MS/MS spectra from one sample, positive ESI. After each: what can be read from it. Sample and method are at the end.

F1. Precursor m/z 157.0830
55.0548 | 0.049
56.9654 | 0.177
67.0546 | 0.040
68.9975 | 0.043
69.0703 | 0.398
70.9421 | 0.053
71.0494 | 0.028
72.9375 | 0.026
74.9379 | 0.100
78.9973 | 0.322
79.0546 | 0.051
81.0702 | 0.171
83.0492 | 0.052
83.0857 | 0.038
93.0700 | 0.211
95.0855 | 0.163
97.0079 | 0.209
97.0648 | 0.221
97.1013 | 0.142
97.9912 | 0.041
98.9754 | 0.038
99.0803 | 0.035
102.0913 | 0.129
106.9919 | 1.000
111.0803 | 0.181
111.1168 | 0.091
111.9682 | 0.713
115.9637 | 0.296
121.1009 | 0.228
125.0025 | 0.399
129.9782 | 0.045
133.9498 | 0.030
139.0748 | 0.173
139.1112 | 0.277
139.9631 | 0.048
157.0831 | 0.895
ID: Best ion formula, uncertain: C6H14NaO3+. A better scan would help confirm this. Much of the strong signal is not assigned to this ion. Elutes at 2 s.

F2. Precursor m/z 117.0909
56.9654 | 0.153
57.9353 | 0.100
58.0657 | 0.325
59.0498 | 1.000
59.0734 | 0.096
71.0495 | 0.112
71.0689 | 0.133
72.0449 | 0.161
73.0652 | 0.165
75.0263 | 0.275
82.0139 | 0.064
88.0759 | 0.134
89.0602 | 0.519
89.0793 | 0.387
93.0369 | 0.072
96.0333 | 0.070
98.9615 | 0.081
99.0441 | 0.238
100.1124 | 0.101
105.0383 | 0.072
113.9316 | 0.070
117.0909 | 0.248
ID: Best ion formula, uncertain: C6H13O2+. Elutes at 2 s.

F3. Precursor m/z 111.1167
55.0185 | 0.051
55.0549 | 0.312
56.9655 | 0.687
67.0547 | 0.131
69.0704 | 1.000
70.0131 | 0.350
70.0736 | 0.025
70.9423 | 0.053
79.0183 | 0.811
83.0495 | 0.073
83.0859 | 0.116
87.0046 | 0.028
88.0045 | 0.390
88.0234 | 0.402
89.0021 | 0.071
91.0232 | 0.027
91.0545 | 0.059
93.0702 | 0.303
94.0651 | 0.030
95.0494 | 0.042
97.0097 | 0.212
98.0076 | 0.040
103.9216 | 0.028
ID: Composition C8H15+; not identified further. A better scan would help confirm this. Much of the strong signal is not assigned to this ion. Elutes at 2 s.

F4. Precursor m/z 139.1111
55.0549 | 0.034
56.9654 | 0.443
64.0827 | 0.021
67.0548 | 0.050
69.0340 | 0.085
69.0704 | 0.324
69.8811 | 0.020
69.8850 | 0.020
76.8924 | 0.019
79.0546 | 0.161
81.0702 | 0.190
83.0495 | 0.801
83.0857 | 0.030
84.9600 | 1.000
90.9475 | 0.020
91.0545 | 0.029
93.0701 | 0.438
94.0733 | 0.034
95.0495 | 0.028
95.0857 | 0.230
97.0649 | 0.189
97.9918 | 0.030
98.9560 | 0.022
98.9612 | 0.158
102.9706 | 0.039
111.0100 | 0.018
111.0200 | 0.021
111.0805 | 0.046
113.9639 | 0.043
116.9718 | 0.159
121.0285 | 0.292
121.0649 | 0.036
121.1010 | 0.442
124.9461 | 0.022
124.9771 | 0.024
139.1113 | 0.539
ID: Composition C9H15O+; not identified further. (p = 1.00). Elutes at 3 s.
Structure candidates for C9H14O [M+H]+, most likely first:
- Trans,cis-2,6-Nonadienal, CCC=CCCC=CC=O (8%)
- 7-methyloct-6-en-1-yn-3-ol, C#CC(O)CCC=C(C)C (5%)
- CC(C)C1C=CC(=O)CC1 (5%)
- other (82%)

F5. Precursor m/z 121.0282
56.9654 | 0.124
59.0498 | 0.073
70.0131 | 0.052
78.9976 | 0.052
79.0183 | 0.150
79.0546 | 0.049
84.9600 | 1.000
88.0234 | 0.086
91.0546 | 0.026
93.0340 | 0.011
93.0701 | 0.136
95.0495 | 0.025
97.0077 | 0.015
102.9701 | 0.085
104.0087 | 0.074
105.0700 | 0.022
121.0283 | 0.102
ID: Probably not a sample metabolite as such: calcium adduct ion, CaCH9N2O2+. (p = 0.79). Elutes at 3 s.

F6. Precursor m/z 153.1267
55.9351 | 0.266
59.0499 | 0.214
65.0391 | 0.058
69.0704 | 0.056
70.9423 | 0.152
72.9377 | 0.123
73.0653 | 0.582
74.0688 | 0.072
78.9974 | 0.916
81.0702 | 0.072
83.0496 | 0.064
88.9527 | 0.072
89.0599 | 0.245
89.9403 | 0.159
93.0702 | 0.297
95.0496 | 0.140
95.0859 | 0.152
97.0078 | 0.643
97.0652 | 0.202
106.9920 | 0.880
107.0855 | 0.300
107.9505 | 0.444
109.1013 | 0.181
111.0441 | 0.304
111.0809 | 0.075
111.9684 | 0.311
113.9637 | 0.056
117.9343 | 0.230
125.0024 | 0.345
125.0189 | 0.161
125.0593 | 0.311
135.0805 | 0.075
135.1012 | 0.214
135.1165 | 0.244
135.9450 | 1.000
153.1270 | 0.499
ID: Likely formula C10H16O ([M+H]+, ion C10H17O+). Much of the strong signal is not assigned to this ion. Elutes at 4 s.

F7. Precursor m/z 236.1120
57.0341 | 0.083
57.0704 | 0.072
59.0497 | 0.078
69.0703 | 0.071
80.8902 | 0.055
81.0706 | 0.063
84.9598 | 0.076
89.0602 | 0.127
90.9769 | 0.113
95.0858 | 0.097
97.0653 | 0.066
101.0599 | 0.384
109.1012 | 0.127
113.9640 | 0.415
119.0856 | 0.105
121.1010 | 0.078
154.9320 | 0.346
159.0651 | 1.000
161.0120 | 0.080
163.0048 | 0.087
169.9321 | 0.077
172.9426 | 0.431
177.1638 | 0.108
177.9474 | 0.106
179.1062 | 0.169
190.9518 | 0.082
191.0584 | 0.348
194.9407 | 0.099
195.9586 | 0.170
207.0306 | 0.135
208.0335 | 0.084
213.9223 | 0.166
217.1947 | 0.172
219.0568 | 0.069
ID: Likely formula C9H14O6 ([M+NH4]+, ion C9H18NO6+). Elutes at 4 s.

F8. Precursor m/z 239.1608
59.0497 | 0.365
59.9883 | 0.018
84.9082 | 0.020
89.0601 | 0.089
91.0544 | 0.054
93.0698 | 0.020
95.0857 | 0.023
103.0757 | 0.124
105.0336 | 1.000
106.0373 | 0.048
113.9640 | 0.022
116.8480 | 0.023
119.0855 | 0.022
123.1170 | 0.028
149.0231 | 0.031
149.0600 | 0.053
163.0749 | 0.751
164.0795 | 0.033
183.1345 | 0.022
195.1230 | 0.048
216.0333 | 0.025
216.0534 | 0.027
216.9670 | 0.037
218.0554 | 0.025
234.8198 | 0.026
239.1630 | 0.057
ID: Best ion formula, uncertain: C12H24NaO3+. Another ion of the same compound would help confirm this. Elutes at 4 s.

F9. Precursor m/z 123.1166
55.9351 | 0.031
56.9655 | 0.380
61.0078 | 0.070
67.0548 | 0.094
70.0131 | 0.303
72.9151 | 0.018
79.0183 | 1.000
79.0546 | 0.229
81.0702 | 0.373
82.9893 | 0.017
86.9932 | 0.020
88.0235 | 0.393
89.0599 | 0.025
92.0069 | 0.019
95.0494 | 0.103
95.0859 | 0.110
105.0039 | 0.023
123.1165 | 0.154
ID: Best ion formula, uncertain: C9H15+. Much of the strong signal is not assigned to this ion. Elutes at 5 s.

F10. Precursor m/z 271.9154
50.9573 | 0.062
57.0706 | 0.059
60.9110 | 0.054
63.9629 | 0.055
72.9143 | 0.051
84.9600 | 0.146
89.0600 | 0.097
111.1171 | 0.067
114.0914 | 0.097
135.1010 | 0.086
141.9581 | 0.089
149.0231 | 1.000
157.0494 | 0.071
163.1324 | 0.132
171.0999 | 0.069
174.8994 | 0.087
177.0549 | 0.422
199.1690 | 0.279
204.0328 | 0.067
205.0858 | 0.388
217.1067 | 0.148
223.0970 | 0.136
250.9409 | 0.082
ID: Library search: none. No formula scored well. Elutes at 6 s.

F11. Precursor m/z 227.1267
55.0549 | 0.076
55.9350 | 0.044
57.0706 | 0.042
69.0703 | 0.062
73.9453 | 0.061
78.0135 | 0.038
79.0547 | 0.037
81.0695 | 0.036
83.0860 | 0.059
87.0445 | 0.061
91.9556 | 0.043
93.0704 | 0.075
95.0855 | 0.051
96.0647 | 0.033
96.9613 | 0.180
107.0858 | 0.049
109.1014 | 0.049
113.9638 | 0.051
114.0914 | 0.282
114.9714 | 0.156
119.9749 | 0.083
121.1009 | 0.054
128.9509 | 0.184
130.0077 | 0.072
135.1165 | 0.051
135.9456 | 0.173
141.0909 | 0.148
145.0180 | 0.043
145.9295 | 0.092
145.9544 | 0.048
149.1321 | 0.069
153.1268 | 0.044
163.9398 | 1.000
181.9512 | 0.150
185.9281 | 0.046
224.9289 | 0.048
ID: Likely formula C12H18O4 ([M+H]+, ion C12H19O4+). Much of the strong signal is not assigned to this ion. Elutes at 6 s.

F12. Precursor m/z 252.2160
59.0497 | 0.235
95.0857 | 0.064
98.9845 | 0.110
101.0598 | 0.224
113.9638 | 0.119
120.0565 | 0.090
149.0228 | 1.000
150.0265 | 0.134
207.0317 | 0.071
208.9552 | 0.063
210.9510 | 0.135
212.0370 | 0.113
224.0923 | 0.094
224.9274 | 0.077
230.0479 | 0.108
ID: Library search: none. No formula scored well. Elutes at 6 s.

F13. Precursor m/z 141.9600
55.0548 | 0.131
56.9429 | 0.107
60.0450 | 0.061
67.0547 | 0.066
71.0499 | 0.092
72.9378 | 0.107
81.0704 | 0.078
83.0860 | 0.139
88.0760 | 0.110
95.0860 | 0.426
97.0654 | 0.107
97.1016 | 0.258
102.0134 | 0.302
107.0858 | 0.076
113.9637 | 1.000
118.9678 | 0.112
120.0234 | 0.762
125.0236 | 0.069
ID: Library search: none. No formula scored well. Elutes at 7 s.

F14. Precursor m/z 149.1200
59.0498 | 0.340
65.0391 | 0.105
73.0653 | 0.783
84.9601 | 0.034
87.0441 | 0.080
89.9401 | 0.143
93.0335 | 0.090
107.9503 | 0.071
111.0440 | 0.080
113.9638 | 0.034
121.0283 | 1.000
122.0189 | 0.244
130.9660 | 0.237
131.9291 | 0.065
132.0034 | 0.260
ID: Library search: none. No formula scored well. Elutes at 8 s.

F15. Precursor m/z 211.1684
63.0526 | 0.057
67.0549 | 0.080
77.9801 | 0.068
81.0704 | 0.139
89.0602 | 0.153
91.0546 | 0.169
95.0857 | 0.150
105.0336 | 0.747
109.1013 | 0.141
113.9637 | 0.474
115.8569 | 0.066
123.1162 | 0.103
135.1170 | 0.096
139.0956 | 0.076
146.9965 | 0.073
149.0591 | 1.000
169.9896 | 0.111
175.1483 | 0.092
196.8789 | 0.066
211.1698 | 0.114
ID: Likely formula C13H22O2 ([M+H]+, ion C13H23O2+). Elutes at 8 s.

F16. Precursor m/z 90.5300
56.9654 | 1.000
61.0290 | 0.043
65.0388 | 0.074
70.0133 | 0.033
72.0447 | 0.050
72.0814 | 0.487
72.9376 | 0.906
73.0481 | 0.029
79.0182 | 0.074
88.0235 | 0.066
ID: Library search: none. No formula scored well. Elutes at 8 s.

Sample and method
The study covers: Bacteria, Fungi
Instrument: Q Exactive Plus
Study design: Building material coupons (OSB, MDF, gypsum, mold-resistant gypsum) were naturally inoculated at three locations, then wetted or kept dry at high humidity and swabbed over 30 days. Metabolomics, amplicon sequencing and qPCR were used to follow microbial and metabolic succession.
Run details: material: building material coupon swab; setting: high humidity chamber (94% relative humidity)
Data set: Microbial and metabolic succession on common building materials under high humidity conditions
